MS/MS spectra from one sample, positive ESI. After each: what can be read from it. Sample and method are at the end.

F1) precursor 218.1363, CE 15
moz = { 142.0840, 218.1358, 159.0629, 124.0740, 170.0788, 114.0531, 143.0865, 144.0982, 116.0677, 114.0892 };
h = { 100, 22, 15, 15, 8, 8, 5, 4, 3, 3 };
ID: Best ion formula, uncertain: C10H20NO4+. A better scan would help confirm this. Much of the strong signal is not assigned to this ion. Retention 5.8 min.

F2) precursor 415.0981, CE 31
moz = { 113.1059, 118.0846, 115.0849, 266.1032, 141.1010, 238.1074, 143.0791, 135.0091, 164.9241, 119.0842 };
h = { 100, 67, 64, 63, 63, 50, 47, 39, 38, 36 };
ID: Low-mass fragments fit 119.0842 C9H11+, 118.0846 C5H12NO2+, 115.0849 C5H11N2O+, 113.1059 C6H13N2+. Retention 5.7 min.

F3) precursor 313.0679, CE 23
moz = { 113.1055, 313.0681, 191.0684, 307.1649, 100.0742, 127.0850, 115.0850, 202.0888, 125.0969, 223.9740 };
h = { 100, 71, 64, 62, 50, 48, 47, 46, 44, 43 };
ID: Low-mass fragments fit 115.0850 C5H11N2O+, 113.1055 C6H13N2+. Retention 5.7 min.

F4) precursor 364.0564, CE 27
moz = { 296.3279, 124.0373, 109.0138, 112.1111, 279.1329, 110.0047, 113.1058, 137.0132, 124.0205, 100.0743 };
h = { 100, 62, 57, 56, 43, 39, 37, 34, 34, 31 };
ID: Low-mass fragments fit 113.1058 C6H13N2+, 112.1111 C7H14N+. Retention 5.8 min.

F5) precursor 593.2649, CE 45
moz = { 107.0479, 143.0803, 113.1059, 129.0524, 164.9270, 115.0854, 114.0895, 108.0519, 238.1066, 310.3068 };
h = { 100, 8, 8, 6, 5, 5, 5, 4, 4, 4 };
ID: Low-mass fragments fit 143.0803 C6H11N2O2+, 113.1059 C6H13N2+. Retention 5.6 min.

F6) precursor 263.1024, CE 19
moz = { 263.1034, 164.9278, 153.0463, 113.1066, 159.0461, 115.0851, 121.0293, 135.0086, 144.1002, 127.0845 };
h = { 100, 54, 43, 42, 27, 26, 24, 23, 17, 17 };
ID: Low-mass fragments fit 115.0851 C5H11N2O+. Retention 5.5 min.

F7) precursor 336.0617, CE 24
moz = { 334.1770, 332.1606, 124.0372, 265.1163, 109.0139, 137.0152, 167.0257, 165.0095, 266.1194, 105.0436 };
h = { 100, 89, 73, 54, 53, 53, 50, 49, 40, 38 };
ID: Low-mass fragments fit 105.0436 C6H5N2+. Retention 5.8 min.

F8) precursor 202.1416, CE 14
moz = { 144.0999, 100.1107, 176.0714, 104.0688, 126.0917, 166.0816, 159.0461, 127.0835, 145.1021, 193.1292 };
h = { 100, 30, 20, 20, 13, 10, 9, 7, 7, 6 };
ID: Best ion formula, uncertain: C10H20NO3+. (p = 0.58). Retention 5.5 min.
Fragment ions: m/z 144.0999 C7H14NO2+ (C3H6O lost); m/z 104.0688 C4H10NO2+ (C6H10O lost); m/z 100.1107 C6H14N+

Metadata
Species: Homo sapiens
Mass spectrometer: Agilent 6550 QTOF
Sample metadata: material: follicular fluid; method: HILIC positive mode; sample source: Follicular fluid; fertility status: Control
Dataset: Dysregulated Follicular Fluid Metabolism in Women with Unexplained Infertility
